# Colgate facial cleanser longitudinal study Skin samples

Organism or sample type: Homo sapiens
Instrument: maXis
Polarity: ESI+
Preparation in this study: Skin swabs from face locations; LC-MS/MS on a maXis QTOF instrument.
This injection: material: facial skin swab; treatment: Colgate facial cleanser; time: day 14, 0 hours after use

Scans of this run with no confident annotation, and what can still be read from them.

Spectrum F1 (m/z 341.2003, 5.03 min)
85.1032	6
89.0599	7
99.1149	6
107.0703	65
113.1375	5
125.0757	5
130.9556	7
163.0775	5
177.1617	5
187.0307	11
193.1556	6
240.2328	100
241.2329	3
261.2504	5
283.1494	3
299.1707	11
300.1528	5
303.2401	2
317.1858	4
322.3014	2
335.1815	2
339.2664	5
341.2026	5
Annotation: Composition C15H33O6S+; not identified further. A better scan would help confirm this. Much of the strong signal is not assigned to this ion.

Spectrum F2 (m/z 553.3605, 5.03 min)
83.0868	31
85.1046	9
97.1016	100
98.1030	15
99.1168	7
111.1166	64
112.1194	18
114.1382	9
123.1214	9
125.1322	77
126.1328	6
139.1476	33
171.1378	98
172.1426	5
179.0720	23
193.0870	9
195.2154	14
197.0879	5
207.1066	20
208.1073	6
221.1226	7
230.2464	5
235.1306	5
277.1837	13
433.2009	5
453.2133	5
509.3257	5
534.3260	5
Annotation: Fragments with one fitting formula: 139.1476 C10H19+, 125.1322 C9H17+, 111.1166 C8H15+, 99.1168 C7H15+, 97.1016 C7H13+.

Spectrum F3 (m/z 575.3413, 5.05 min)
98.1016	2
171.1326	2
177.1107	1
180.0916	1
189.0833	1
247.1286	1
281.2499	1
298.1027	2
299.1652	100	C19H23O3+
300.1689	14
301.1613	7
302.1621	3
317.1708	3
339.6602	2
340.1891	1
393.2128	1
403.0939	1
475.2925	1
519.3231	2
559.3795	1
Annotation: Composition C29H51O11+; not identified further. A better scan would help confirm this. (p = 0.93)
